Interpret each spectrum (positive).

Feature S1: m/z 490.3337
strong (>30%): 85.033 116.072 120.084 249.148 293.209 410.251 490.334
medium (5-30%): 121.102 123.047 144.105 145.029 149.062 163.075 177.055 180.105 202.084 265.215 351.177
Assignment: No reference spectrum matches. No formula scored well. Low-mass fragments fit 121.102 C9H13+, 116.072 C5H10NO2+. Elutes at 4.3 min.

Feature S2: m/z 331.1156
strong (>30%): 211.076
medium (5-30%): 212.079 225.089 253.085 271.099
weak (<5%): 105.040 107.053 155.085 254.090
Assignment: Tentative composition C18H19O6+. Estimated probability 0.70. Elutes at 4.5 min.
Fragment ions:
  211.076 C14H11O2+
  253.085 C16H13O3+ (C2H6O3 lost)
  271.099 C16H15O4+ (C2H4O2 lost)
Possible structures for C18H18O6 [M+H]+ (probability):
  O=C(O)CCc1ccc(O)c(-c2cc(CCC(=O)O)ccc2O)c1: 30%
  O=C(O)CCc1ccc(Oc2cc(CCC(=O)O)ccc2O)cc1: 15%
  other: 55%

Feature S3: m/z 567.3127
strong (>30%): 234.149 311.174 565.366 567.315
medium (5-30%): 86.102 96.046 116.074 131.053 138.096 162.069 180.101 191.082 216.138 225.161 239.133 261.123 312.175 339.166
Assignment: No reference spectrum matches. No formula scored well. Elutes at 4.5 min.

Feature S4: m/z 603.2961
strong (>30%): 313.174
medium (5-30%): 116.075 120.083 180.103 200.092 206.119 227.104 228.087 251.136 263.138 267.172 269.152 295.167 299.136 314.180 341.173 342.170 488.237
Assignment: Ion C30H43N4O9+, likely [M+H]+ of C30H42N4O9; structure open. This scan alone may not settle the call. Estimated probability 0.81. Elutes at 4.5 min.
Fragment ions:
  180.103 C10H14NO2+
  200.092 C9H14NO4+
  206.119 C12H16NO2+
  227.104 C10H15N2O4+
  228.087 C10H14NO5+
  251.136 C8H19N4O5+
  263.138 C14H19N2O3+
  267.172 C14H23N2O3+
  295.167 C15H23N2O4+
  342.170 C20H24NO4+
  488.237 C25H34N3O7+

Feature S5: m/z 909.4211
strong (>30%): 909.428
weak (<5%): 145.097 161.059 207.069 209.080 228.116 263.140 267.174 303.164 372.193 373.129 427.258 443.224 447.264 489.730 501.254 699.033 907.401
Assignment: Tentative composition C50H61N4O12+. This ion alone may not settle the call. Estimated probability 0.53. Elutes at 4.6 min.
Fragment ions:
  145.097 C6H13N2O2+
  161.059 C10H9O2+
  207.069 C14H9NO+•
  209.080 C11H13O4+
  228.116 C15H16O2+•
  263.140 C14H19N2O3+
  267.174 C19H23O+
  303.164 C21H21NO+•
  372.193 C20H26N3O4+
  909.428 precursor

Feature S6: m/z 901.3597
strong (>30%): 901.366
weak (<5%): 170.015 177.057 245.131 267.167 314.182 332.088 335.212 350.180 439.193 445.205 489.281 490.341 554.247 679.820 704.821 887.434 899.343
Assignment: Tentative composition C48H54N4NaO12+. This ion alone may not settle the call. Estimated probability 0.72. Elutes at 4.6 min.
Fragment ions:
  177.057 C13H7N+•
  901.366 precursor

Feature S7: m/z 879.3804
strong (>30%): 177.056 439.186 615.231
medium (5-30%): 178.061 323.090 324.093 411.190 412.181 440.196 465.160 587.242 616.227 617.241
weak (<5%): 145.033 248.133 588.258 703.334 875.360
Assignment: Ion C48H55N4O12+, likely [M+H]+ of C48H54N4O12; structure open. Estimated probability 0.71. Elutes at 4.6 min.
Fragment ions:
  177.056 C13H7N+•
  440.196 C27H26N3O3+

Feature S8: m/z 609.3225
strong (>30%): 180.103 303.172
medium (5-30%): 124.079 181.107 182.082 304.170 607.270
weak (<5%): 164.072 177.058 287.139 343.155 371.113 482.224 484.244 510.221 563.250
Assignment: Ion C33H45N4O7+, likely [M+H]+ of C33H44N4O7; structure open. Class: Tetrapyrroles and derivatives. Estimated probability 0.84. Elutes at 4.6 min.
Fragment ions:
  180.103 C10H14NO2+
  182.082 C9H12NO3+
  287.139 C16H19N2O3+
  303.172 C17H23N2O3+
  304.170 C21H22NO+
Possible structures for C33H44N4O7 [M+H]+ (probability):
  CCC1=C(C)C(Cc2[nH]c(Cc3[nH]c(CC4NC(=O)C(C)=C4CCO)c(C)c3CCC(=O)O)c(CCC(=O)O)c2C)NC1=O: 30%
  CC=C1C(=O)NC(Cc2[nH]c(Cc3[nH]c(=CC4NC(=O)C(C)C4CC)c(=CO)c3CCC(=O)O)c(CCC(=O)O)c2C)C1C: 4%
  CCC1C(=O)NC(Cc2[nH]c(Cc3[nH]c(C=C4NC(=O)C(C)C4CC)c(C)c3CCC(=O)O)c(CCC(=O)O)c2C)C1=CO: 4%
  other: 62%

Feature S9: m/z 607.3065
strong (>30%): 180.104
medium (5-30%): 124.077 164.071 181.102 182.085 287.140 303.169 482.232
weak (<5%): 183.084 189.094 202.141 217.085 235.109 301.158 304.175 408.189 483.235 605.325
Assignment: Ion C33H43N4O7+, likely [M+H]+ of C33H42N4O7; structure open. Much of the strong signal is not assigned to this ion. Elutes at 4.7 min.

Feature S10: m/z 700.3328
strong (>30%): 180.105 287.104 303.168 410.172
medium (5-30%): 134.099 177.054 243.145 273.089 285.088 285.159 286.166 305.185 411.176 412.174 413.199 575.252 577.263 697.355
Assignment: Tentative composition C35H50N5O8S+. This scan alone may not settle the call. Estimated probability 0.72. Elutes at 4.7 min.
Fragment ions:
  134.099 C6H16NS+
  180.105 C7H18NO2S+
  243.145 C10H19N4O3+
  303.168 C12H23N4O5+
  575.252 C28H39N4O7S+

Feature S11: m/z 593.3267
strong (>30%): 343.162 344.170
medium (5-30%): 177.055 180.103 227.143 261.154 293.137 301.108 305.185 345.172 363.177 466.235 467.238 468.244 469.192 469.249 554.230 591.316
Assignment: Ion C33H45N4O6+, likely [M+H]+ of C33H44N4O6; structure open. This scan alone may not settle the call. Estimated probability 0.70. Elutes at 4.8 min.
Fragment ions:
  177.055 C10H9O3+
  180.103 C10H14NO2+
  227.143 C16H19O+
  305.185 C17H25N2O3+
  343.162 C14H23N4O6+
  344.170 C14H24N4O6+•
  468.244 C30H32N2O3+•
Possible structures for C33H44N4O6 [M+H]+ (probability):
  CCC1=C(C)C(=O)NC1CC1=NC(=Cc2[nH]c(CC3NC(=O)C(CC)C3C)c(C)c2CCC(=O)O)C(CCC(=O)O)=C1C (in silico): 9%
  CCC=C(C)C(Cc1[nH]c(C=C2N=C(CC3NC(=O)C(C)=C3CC)C(C)=C2CCC(=O)O)c(CCC(=O)O)c1C)NC=O: 3%
  other: 88%

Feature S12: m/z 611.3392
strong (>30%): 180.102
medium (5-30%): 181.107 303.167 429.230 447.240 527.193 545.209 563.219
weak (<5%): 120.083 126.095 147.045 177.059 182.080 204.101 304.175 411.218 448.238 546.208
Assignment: Ion C33H47N4O7+, likely [M+H]+ of C33H46N4O7; structure open. Estimated probability 0.78. Elutes at 4.8 min.
Fragment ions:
  180.102 C10H14NO2+
  303.167 C12H23N4O5+
  304.175 C14H26NO6+
  411.218 C25H31O5+

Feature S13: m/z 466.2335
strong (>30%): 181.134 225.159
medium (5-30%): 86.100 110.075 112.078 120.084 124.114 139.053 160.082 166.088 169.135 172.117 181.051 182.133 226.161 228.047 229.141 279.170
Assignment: Ion C23H36N3O5S+, likely [M+H]+ of C23H35N3O5S; structure open. Estimated probability 0.87. Elutes at 4.8 min.
Fragment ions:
  120.084 C5H14NS+
  166.088 C9H12NO2+
  172.117 C9H18NS+
  181.051 C9H9O4+
  181.134 C10H17N2O+
  225.159 C12H21N2O2+
  228.047 C13H10NOS+
  279.170 C15H23N2O3+

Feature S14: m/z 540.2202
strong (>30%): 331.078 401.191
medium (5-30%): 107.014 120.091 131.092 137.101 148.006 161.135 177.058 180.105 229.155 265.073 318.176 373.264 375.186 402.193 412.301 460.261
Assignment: Tentative composition C24H39NNaO9S+. This ion alone may not settle the call. Elutes at 4.8 min.

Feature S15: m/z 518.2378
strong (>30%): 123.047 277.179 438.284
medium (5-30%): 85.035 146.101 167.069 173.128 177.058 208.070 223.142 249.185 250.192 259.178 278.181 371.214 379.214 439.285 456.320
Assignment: Ion C24H40NO9S+, likely [M+H]+ of C24H39NO9S; structure open. This scan alone may not settle the call. Estimated probability 0.75. Elutes at 4.8 min.
Fragment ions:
  123.047 C4H11O2S+
  167.069 C9H11O3+
  177.058 C7H13O3S+
  249.185 C16H25O2+
  277.179 C17H25O3+
  438.284 C24H40NO6+ (SO3 lost)
Possible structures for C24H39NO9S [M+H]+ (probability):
  C[N+](C)(C)CC(CC(=O)[O-])OC(=O)CCCCCCCCCCc1cc(O)cc(OS(=O)(=O)O)c1 (in silico): 16%
  other: 84%

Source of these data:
Species: Mus musculus
Acquired on: maXis 4G
Preparation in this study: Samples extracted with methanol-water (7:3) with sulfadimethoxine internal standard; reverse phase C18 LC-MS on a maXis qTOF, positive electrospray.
Sample metadata: treatment: phenylalanocholic, leucocholic and tyrosocholic acid gavage; time: time point 1; material: feces; extract: methanol-water (7:3)
Project: Bile acids gavage experiment
